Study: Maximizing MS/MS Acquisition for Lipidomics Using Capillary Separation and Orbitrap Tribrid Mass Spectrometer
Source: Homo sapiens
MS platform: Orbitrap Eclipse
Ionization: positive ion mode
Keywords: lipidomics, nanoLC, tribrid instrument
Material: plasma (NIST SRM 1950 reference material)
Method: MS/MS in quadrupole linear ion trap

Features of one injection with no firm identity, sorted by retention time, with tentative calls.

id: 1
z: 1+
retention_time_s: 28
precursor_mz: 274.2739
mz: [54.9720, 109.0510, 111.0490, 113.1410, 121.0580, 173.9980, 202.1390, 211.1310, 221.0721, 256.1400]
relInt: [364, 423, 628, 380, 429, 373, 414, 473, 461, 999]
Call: Tentative composition C16H36NO2+.

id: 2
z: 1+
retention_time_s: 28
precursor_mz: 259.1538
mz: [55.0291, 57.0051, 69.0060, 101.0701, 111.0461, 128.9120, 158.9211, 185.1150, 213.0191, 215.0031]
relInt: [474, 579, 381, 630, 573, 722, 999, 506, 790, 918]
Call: Unassigned.

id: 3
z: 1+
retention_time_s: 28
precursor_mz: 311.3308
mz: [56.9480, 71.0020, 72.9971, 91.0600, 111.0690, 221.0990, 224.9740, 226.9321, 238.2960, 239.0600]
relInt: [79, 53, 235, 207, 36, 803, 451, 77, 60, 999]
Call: Reads as siloxane background ion. This scan alone may not settle the call.

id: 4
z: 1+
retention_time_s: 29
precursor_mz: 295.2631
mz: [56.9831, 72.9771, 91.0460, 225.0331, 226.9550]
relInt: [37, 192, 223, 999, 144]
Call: Reads as siloxane background ion. This scan alone may not settle the call.

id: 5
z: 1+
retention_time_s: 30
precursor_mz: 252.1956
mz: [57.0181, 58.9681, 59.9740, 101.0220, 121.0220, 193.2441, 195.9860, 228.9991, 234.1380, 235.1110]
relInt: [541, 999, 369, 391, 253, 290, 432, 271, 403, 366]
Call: Tentative composition C15H26NO2+. Some main peaks are unassigned, so the spectrum may be mixed.

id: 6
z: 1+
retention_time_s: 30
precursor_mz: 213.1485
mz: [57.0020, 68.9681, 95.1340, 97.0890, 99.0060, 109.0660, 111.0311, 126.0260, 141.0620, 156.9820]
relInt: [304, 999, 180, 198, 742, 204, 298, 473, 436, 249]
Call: Tentative composition C12H21O3+. This ion alone may not settle the call. Some main peaks are unassigned, so the spectrum may be mixed.

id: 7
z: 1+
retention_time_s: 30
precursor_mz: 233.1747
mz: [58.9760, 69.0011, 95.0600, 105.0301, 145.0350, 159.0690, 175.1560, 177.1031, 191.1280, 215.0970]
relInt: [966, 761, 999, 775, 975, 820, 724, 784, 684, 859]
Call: Losses from the precursor: C3H6 to 191.1280.

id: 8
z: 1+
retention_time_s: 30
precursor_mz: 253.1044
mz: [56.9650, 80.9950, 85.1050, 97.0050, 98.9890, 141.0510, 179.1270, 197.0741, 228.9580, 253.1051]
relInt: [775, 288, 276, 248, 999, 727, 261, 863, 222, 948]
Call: No annotation.

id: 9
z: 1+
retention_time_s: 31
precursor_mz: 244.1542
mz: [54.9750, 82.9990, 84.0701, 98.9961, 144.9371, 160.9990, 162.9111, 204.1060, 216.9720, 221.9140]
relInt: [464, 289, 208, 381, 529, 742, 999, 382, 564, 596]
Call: Tentative composition C12H22NO4+. Some main peaks are unassigned, so the spectrum may be mixed.

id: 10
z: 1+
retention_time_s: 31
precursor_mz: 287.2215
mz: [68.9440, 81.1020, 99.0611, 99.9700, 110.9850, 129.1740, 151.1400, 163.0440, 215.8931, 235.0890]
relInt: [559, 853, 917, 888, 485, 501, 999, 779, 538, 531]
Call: Unassigned.

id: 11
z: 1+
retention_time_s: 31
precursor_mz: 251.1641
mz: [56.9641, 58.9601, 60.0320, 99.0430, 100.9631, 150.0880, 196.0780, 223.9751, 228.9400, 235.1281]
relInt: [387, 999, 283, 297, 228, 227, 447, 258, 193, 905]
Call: Tentative composition C15H23O3+. Some main peaks are unassigned, so the spectrum may be mixed.

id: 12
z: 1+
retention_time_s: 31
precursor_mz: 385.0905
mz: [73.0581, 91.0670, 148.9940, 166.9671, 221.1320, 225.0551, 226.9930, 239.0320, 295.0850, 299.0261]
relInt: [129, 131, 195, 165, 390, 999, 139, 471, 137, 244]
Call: Reads as siloxane background ion. This scan alone may not settle the call.

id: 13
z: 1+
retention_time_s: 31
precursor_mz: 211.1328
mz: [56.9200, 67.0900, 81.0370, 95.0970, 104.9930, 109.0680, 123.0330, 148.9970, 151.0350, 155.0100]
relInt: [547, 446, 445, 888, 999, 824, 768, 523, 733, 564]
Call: Tentative composition C12H19O3+. Some main peaks are unassigned, so the spectrum may be mixed.

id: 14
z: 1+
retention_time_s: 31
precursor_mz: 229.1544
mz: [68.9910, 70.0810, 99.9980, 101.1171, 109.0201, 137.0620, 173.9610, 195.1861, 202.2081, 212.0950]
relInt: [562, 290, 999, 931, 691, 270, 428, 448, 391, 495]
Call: Tentative composition C11H21N2O3+. This scan alone may not settle the call. Some main peaks are unassigned, so the spectrum may be mixed.

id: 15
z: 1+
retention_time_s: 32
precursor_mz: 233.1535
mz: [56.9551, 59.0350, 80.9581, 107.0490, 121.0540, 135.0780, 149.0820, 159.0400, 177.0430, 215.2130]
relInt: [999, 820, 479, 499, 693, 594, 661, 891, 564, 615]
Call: Tentative composition C15H21O2+. Some main peaks are unassigned, so the spectrum may be mixed.
